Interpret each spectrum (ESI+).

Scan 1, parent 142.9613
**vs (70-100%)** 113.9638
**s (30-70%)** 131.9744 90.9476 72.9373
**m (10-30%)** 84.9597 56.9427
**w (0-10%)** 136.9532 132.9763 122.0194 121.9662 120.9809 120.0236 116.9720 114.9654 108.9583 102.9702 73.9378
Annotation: Likely inorganic or metal-containing ion. Observed at 511 s.

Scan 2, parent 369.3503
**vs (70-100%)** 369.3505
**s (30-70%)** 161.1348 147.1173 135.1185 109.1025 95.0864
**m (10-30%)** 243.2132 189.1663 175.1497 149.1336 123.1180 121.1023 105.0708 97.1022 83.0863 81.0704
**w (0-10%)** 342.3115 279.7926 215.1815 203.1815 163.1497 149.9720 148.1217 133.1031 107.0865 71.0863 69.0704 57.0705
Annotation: Peaks explained: 149.1336 C11H17+, 147.1173 C11H15+, 109.1025 C8H13+, 95.0864 C7H11+. Ion formula C27H45+; adduct and structure open. Observed at 503 s.
Structure candidates, most likely first: Cholestan-3-One, CC(C)CCCC(C)C1CCC2C3CCC4CC(=O)CCC4(C)C3CCC12C as [M+H-H2O]+ (18%) | 5-beta-cholestan-3-beta,6-beta-diol, CC(C)CCCC(C)C1CCC2C3CC(O)C4CC(O)CCC4(C)C3CCC12C as [M+H-2H2O]+ (7%) | 5beta-cholestane-3alpha,7alpha-diol, CC(C)CCCC(C)C1CCC2C3C(O)CC4CC(O)CCC4(C)C3CCC12C as [M+H-2H2O]+ (6%) | 5alpha-Hydroxycholesterol, CC(C)CCCC(C)C1CCC2C3CCC4(O)CC(O)CCC4(C)C3CCC12C as [M+H-2H2O]+ (6%) | CC(C)CCCC(C)C1CCC2C3CCC4CC(O)CC(O)C4(C)C3CCC12C as [M+H-2H2O]+ (5%) | none of these (58%)

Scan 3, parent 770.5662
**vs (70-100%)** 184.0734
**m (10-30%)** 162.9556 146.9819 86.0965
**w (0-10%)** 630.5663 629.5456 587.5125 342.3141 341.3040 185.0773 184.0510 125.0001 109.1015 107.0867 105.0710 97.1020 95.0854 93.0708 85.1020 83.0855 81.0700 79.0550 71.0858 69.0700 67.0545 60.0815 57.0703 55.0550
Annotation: Ion formula probably C43H81NO8P+. A better scan would help confirm this. Observed at 353 s.

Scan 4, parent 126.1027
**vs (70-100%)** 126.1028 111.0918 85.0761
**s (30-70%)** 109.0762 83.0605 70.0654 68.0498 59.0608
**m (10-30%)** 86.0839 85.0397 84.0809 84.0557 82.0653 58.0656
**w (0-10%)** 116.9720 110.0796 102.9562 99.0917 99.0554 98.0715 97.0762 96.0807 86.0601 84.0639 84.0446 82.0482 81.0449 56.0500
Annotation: Neutral losses: NH3 to 109.0762, C3H6 to 84.0557. Main product ions: 109.0762 C6H9N2+, 85.0761 C4H9N2+, 68.0498 C4H6N+, 59.0608 C2H7N2+. Ion formula C6H12N3+; adduct and structure open. Observed at 464 s.

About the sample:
Species: Mus musculus
MS platform: Q-Exactive
Preparation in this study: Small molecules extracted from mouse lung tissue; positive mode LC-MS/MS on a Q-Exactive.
Time: 8 weeks
Medium: high-fat diet
Genotype: LDLR knockout
Treatment: air control
Setting: On counter
Material: lung tissue
Latitude and longitude as deposited: 32.84 N, 117.26 W
Method: positive mode LC-MS/MS, Q-Exactive
Title: Mouse Lung Tissue Extract
Keywords: Mouse, Lung
